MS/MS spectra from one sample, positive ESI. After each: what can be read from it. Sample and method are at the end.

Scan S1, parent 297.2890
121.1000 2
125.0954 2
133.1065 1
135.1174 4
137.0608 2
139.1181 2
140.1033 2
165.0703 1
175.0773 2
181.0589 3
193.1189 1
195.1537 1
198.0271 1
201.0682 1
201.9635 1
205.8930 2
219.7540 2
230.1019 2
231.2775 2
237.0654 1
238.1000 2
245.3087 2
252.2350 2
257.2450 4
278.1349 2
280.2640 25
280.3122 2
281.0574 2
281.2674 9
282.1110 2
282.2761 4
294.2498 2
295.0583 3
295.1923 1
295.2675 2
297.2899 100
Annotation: Tentative composition C18H37N2O+. tR 194 s.
Peak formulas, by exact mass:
125.0954: C8H13O+ (loss of C10H24N2)
135.1174: C10H15+ (loss of C8H22N2O)
280.2640: C18H34NO+ (loss of NH3)
297.2899: C18H37N2O+ precursor

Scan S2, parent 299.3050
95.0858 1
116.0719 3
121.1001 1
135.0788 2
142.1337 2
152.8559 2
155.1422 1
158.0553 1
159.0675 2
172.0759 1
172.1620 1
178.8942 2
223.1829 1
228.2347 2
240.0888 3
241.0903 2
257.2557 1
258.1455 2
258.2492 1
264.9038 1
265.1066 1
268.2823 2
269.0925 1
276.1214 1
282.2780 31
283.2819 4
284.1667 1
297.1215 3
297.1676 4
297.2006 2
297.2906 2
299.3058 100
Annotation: Likely formula C18H38N2O ([M+H]+, ion C18H39N2O+). tR 210 s.
Peak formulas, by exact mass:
95.0858: C7H11+
155.1422: C10H19O+ (loss of C8H20N2)
282.2780: C18H36NO+ (loss of NH3)
299.3058: C18H39N2O+ precursor

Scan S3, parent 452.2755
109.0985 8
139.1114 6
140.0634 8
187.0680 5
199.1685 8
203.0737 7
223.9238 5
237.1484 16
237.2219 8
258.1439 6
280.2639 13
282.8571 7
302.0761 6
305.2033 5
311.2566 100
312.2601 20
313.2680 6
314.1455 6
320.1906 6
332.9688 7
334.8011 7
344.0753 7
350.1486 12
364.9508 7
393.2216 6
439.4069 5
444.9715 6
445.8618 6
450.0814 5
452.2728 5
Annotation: Probably LPE 16:1, C21H42NO7P, as [M+H]+. tR 231 s.
Peak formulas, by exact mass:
139.1114: C9H15O+
199.1685: C12H23O2+
237.1484: C14H21O3+
237.2219: C16H29O+
280.2639: C18H34NO+ (loss of C3H9O6P)
311.2566: C19H35O3+ (loss of C2H8NO4P)
452.2728: C21H43NO7P+ precursor

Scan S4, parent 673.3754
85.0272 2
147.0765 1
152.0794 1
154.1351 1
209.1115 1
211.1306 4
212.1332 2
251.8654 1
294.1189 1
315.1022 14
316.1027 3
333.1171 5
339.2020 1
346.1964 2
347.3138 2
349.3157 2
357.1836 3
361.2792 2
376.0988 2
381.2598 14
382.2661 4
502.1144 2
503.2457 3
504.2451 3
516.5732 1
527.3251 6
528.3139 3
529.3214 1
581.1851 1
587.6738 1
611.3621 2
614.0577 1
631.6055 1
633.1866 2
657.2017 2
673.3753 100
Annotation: Tentative composition C32H58NaO13+. tR 265 s.
Peak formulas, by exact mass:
211.1306: C10H20NaO3+
315.1022: C21H15O3+
339.2020: C15H31O8+
381.2598: C20H38NaO5+
503.2457: C22H40NaO11+ (loss of C10H18O2)
529.3214: C24H49O12+ (loss of C8H9NaO)
673.3753: C32H58NaO13+ precursor
Candidates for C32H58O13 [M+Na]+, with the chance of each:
Rha-Rha-C10-C10, CCCCCCCC(CC(=O)O)OC(=O)CC(CCCCCCC)OC1OC(C)C(O)C(O)C1OC1OC(C)C(O)C(O)C1O 39%
CCCCCCCC(CC(=O)O)OC(=O)CC(CCCCCCC)OC1OC(C)C(O)C(OC2OC(C)C(O)C(O)C2O)C1O 4%
CCCCCC(C)C(CC(=O)O)OC(=O)CC(OC1OC(C)C(O)C(O)C1OC1OC(C)C(O)C(O)C1O)C(C)CCCCC 3%
none of these 54%

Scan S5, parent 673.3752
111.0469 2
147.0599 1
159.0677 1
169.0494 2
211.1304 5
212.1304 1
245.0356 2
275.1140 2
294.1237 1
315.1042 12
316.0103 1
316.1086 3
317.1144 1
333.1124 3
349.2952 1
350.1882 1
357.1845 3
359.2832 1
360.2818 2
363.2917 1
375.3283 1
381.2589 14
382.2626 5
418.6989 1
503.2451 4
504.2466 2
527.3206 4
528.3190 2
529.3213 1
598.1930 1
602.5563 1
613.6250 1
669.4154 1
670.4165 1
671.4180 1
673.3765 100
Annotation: The ion is C32H58NaO13+. Class: Fatty Acyls. tR 296 s.
Peak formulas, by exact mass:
169.0494: C8H9O4+
211.1304: C10H20NaO3+
315.1042: C12H20NaO8+
333.1124: C21H17O4+
349.2952: C19H41O5+
357.1845: C25H25O2+
360.2818: C27H36+•
503.2451: C22H40NaO11+ (loss of C10H18O2)
529.3213: C24H49O12+ (loss of C8H9NaO)
673.3765: C32H58NaO13+ precursor

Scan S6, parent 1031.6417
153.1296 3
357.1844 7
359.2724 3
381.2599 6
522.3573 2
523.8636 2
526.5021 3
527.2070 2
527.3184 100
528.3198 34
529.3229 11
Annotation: The ion is C52H96NaO18+. Much of the strong signal is not assigned to this ion. tR 371 s.

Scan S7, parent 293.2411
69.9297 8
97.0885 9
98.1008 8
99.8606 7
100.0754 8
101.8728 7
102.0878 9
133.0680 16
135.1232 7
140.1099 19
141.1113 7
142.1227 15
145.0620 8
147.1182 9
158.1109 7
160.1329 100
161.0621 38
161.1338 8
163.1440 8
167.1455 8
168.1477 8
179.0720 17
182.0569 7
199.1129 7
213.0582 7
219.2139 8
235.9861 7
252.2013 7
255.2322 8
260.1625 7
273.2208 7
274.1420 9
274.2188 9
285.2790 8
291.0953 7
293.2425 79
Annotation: [M+H]+ of C14H32N2O4; best candidate, uncertain: Edetol, CC(O)CN(CCN(CC(C)O)CC(C)O)CC(C)O. tR 458 s.
Peak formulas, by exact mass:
100.0754: C5H10NO+ (loss of C9H23NO3)
142.1227: C8H16NO+ (loss of C6H17NO3)
160.1329: C8H18NO2+ (loss of C6H15NO2)
163.1440: C7H19N2O2+ (loss of C7H14O2)
293.2425: C14H33N2O4+ precursor
Candidates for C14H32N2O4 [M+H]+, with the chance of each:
Edetol, CC(O)CN(CCN(CC(C)O)CC(C)O)CC(C)O 56%
OCCCN(CCCO)CCN(CCCO)CCCO 5%
none of these 39%

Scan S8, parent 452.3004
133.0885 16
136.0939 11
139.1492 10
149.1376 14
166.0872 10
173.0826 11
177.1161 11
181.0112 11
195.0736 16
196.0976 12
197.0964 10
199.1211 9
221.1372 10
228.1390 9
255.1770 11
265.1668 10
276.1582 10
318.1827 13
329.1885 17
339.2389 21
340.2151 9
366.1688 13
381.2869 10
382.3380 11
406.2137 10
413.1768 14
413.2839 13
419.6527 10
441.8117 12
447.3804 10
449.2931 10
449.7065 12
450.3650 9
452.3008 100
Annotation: Tentative composition C25H42NO6+. tR 519 s.

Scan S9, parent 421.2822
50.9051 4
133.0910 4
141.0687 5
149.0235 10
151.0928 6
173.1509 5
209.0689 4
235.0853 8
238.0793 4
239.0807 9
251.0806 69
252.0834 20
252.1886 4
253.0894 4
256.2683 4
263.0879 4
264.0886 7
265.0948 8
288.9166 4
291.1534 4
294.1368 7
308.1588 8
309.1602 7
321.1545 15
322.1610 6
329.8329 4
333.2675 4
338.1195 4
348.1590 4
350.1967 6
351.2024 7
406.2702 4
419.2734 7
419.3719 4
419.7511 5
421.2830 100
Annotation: Tentative composition C27H37N2O2+. tR 626 s.
Peak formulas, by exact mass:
239.0807: C14H11N2O2+ (loss of C13H26)
251.0806: C15H11N2O2+ (loss of C12H26)
309.1602: C19H21N2O2+ (loss of C8H16)
421.2830: C27H37N2O2+ precursor
Candidates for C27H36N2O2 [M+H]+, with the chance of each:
CCCCC(CC)CNc1ccc(NCCC(C)C)c2c1C(=O)c1ccccc1C2=O 15%
1-(2-ethylhexylamino)-4-(pentylamino)anthracene-9,10-dione, CCCCCNc1ccc(NCC(CC)CCCC)c2c1C(=O)c1ccccc1C2=O 12%
none of these 73%

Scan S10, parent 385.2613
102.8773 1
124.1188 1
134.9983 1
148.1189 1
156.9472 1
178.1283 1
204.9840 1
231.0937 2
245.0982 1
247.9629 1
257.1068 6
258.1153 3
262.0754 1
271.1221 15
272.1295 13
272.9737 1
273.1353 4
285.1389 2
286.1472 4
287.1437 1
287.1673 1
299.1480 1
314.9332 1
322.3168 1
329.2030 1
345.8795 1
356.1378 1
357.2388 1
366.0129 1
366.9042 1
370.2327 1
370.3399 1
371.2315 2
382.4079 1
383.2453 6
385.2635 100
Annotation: Tentative composition C27H33N2+. tR 669 s.
Peak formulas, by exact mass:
257.1068: C18H13N2+ (loss of C9H20)
258.1153: C18H14N2+•
271.1221: C19H15N2+ (loss of C8H18)
272.1295: C19H16N2+•
285.1389: C20H17N2+ (loss of C7H16)
286.1472: C20H18N2+•
385.2635: C27H33N2+ precursor

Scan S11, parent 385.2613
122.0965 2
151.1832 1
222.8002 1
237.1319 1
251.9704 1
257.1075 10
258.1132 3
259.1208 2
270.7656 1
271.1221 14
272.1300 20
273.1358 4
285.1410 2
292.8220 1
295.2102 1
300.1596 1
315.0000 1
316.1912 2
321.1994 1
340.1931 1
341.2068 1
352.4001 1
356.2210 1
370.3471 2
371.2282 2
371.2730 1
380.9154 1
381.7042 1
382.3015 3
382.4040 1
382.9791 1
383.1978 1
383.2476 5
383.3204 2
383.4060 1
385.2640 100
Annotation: Tentative composition C27H33N2+. tR 673 s.
Peak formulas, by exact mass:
122.0965: C8H12N+
257.1075: C18H13N2+ (loss of C9H20)
271.1221: C19H15N2+ (loss of C8H18)
272.1300: C19H16N2+•
385.2640: C27H33N2+ precursor
Candidates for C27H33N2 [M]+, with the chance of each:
Brilliant Green Cation, CCN(CC)c1ccc(C(=C2C=CC(=[N+](CC)CC)C=C2)c2ccccc2)cc1 10%
none of these 90%

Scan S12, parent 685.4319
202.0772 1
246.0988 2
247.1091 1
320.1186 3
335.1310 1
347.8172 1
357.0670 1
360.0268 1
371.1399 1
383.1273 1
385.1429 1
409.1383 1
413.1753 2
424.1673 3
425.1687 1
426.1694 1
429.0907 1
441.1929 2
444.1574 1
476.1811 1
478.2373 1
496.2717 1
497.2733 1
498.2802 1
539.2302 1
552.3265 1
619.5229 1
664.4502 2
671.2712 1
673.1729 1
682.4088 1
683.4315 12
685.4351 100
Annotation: The ion is C42H63NaO4P+. Another ion of the same compound would help confirm this. tR 729 s.

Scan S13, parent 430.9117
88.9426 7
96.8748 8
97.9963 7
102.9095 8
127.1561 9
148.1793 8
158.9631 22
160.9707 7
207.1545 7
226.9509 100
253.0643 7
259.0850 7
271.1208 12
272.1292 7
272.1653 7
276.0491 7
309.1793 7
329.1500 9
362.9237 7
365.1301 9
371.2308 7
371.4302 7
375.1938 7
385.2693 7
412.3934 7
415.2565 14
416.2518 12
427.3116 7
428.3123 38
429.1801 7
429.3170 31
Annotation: Reads as inorganic or metal-containing ion. This scan alone may not settle the call. tR 729 s.

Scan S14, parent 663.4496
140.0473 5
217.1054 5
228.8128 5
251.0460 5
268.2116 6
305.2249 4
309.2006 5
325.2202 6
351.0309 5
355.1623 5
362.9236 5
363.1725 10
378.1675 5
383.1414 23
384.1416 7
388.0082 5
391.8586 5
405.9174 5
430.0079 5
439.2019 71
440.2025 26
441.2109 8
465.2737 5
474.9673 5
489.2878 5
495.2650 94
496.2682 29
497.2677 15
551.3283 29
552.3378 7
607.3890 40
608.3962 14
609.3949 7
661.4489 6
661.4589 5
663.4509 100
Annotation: Likely Tris(2,4-di-tert-butylphenyl)phosphate, CC(C)(C)c1ccc(OP(=O)(Oc2ccc(C(C)(C)C)cc2C(C)(C)C)Oc2ccc(C(C)(C)C)cc2C(C)(C)C)c(C(C)(C)C)c1 (C42H63O4P, [M+H]+). Class: Organic phosphoric acids and derivatives. tR 730 s.
Peak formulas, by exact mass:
251.0460: C12H12O4P+
383.1414: C22H24O4P+
439.2019: C26H32O4P+
495.2650: C30H40O4P+ (loss of C12H24)
551.3283: C34H48O4P+ (loss of C8H16)
607.3890: C38H56O4P+ (loss of C4H8)
608.3962: C38H57O4P+•
663.4509: C42H64O4P+ precursor
Candidates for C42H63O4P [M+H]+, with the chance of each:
Tris(2,4-di-tert-butylphenyl)phosphate, CC(C)(C)c1ccc(OP(=O)(Oc2ccc(C(C)(C)C)cc2C(C)(C)C)Oc2ccc(C(C)(C)C)cc2C(C)(C)C)c(C(C)(C)C)c1 81%
none of these 19%

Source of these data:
Species: Pseudomonas
MS platform: maXis
Preparation in this study: Bacterial cultures extracted with ethyl acetate or methanol; LC-MS on a maXis qTOF.
Study design: Pseudomonas isolates from human cystic fibrosis lungs were cultured and extracted with ethyl acetate or methanol for metabolomics. Controls are solvent or medium blanks. The design compares extraction solvents across isolates.
Extract: ethyl acetate
Title: Pseudomonas Isolates HumanLung CF
